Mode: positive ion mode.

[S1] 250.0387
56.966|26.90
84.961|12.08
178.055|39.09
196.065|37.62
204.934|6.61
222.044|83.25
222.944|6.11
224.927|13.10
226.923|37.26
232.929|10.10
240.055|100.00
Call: Probably not a sample metabolite as such: calcium adduct ion, CaC10H12NO4+. Estimated probability 0.94. tR 372 s.

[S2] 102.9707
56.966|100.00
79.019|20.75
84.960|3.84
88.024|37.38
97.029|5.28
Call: Probably not a sample metabolite as such: calcium adduct ion, CaC2H2NNa+. Estimated probability 0.53. tR 374 s.

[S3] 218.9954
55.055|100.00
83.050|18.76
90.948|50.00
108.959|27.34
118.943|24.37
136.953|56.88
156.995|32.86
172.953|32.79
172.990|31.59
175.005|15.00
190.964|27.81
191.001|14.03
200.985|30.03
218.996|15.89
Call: Reads as inorganic or metal-containing ion. Estimated probability 0.80. tR 329 s.

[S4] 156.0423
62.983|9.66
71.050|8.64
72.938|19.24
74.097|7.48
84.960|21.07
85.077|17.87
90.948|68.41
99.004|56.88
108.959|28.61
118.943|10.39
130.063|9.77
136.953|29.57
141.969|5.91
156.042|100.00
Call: Ion formula C5H11KNO2+; adduct and structure open. Another ion of the same compound would help confirm this. Some main peaks are unassigned, so the spectrum may be mixed. tR 326 s.

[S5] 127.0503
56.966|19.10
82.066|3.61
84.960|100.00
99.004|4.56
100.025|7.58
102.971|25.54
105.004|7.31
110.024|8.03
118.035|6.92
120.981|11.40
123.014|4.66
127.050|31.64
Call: Ion formula C5H7N2O2+; adduct and structure open. Some main peaks are unassigned, so the spectrum may be mixed. tR 363 s.

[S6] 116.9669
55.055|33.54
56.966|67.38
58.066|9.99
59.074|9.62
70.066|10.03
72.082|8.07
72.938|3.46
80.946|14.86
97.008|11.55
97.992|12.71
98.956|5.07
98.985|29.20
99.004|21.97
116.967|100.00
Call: Losses from the precursor: 2 H2O to 80.946. tR 331 s.

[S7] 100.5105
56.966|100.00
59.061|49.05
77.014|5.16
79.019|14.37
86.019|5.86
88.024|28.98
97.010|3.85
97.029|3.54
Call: Unassigned. tR 356 s.

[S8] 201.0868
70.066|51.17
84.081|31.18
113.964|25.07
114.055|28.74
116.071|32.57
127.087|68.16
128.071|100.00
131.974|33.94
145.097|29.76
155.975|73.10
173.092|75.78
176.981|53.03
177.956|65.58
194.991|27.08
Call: C8H13N2O4+; most likely C8H12N2O4 as [M+H]+. No structure assigned. Estimated probability 0.73. tR 363 s.
Annotated peaks: 70.066 C4H8N+; 84.081 C5H10N+; 114.055 C5H8NO2+; 116.071 C5H10NO2+; 127.087 C6H11N2O+; 128.071 C6H10NO2+; 145.097 C6H13N2O2+; 173.092 C7H13N2O3+

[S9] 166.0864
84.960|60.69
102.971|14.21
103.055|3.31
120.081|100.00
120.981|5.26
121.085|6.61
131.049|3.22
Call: [M+H]+ of C9H11NO2, probably Phenylalanine, NC(Cc1ccccc1)C(=O)O. Estimated probability 0.83. tR 364 s.
Annotated peaks: 120.081 C8H10N+ phenylalanine immonium
Candidates for C9H11NO2 [M+H]+, with the chance of each: Phenylalanine, NC(Cc1ccccc1)C(=O)O 0.83; other 0.17

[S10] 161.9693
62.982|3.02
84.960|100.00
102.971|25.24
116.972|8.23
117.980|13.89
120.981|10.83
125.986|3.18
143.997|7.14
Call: Reads as inorganic or metal-containing ion. Estimated probability 0.80. tR 332 s.

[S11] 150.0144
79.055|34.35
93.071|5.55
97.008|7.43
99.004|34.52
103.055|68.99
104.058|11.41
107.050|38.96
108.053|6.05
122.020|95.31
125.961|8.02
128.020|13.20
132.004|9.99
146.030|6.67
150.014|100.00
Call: Losses from the precursor: H2O to 132.004, CO to 122.020. tR 371 s.

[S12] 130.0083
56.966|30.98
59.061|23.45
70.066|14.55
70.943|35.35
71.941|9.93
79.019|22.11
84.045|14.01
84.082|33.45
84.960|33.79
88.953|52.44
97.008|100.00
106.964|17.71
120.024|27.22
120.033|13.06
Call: No confident match or formula. tR 348 s.

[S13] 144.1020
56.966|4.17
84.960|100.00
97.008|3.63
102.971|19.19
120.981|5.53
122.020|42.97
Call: Best ion formula, uncertain: C7H14NO2+. Some main peaks are unassigned, so the spectrum may be mixed. tR 362 s.

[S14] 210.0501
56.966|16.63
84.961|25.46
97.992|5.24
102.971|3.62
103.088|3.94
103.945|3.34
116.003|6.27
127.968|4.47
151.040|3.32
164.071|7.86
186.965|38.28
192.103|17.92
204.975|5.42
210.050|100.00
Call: Probably not a sample metabolite as such: calcium adduct ion, CaC8H14N2S+. Estimated probability 0.61. tR 371 s.

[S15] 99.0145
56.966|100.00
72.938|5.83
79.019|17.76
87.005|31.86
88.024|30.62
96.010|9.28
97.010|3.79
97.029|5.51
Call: No annotation. tR 359 s.

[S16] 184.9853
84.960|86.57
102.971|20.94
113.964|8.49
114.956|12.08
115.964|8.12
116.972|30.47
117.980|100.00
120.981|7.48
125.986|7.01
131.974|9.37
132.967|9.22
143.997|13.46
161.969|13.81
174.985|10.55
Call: Reads as inorganic or metal-containing ion. Estimated probability 0.80. tR 337 s.

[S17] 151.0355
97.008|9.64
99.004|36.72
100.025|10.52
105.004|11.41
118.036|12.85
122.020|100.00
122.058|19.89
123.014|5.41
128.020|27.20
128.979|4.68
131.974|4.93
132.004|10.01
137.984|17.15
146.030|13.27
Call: Probably not a sample metabolite as such: magnesium adduct ion, MgC5H7N2O2+. Estimated probability 0.52. tR 351 s.

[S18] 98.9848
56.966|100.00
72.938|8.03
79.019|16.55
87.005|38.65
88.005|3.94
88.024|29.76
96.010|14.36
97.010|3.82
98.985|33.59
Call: Best ion formula, uncertain: C2H4KO2+. Some main peaks are unassigned, so the spectrum may be mixed. tR 365 s.

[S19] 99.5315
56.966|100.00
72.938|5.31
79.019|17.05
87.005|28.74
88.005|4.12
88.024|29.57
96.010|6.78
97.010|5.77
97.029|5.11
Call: Not annotated. tR 376 s.

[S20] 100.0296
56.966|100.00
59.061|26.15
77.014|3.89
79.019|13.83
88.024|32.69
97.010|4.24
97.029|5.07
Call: No confident match or formula. tR 370 s.

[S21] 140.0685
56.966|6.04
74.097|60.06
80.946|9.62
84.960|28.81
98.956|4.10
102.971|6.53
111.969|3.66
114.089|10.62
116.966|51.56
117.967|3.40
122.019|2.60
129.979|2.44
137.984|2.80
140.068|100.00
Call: Best ion formula, uncertain: C5H11NNaO2+. Another ion of the same compound would help confirm this. Some main peaks are unassigned, so the spectrum may be mixed. tR 332 s.

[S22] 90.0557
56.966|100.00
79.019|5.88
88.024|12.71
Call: Best ion formula, uncertain: C3H8NO2+. Some main peaks are unassigned, so the spectrum may be mixed. tR 367 s.

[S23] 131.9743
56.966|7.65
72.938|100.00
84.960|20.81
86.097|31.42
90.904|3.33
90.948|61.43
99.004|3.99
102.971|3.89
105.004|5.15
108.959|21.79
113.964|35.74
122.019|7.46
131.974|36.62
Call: Reads as inorganic or metal-containing ion. Estimated probability 0.80. tR 333 s.

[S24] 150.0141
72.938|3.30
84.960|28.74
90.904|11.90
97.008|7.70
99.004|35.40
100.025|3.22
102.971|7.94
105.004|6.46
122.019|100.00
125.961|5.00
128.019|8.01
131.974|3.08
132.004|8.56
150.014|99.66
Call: Reads as inorganic or metal-containing ion. Estimated probability 0.80. tR 338 s.

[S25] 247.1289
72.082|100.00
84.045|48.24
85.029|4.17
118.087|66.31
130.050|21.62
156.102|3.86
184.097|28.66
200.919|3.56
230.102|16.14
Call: [M+H]+ of C10H18N2O5, probably gamma-glutamylvaline, CC(C)C(NC(=O)CCC(N)C(=O)O)C(=O)O. Estimated probability 0.71. tR 343 s.
Annotated peaks: 72.082 C4H10N+ valine immonium; 84.045 C4H6NO+; 85.029 C4H5O2+; 118.087 C5H12NO2+ (piece *NC(C(=O)O)C(C)C); 130.050 C5H8NO3+ (piece *C(=O)CCC(N)C(=O)O); 184.097 C9H14NO3+; 230.102 C10H16NO5+
Candidates for C10H18N2O5 [M+H]+, with the chance of each: gamma-glutamylvaline, CC(C)C(NC(=O)CCC(N)C(=O)O)C(=O)O 0.71; 2-amino-5-[[(1S)-1-carboxybutyl]amino]-5-oxopentanoic acid, CCCC(NC(=O)CCC(N)C(=O)O)C(=O)O 0.04; other 0.25

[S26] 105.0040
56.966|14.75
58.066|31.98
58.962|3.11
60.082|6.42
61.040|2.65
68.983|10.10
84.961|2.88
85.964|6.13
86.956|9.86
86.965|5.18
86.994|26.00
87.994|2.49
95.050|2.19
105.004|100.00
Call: Losses from the precursor: H2O to 86.994, 2 H2O to 68.983. tR 327 s.

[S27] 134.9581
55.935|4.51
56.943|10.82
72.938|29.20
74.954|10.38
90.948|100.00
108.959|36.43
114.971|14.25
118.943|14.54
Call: Reads as inorganic or metal-containing ion. Estimated probability 0.80. tR 343 s.

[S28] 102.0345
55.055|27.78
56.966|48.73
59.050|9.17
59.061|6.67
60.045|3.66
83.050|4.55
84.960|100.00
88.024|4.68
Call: Not annotated. tR 335 s.

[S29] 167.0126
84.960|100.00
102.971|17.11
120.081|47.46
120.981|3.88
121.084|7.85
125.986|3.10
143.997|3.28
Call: Probably not a sample metabolite as such: calcium adduct ion, CaC5H7N2O2+. Estimated probability 0.86. tR 377 s.

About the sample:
Sample origin: Equus caballus
Method: dd-MS2 acquisition
Material: blood plasma
Project: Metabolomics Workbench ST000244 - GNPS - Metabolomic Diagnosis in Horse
Tags: Metabolomics Workbench, ST000244, comparison
Accession: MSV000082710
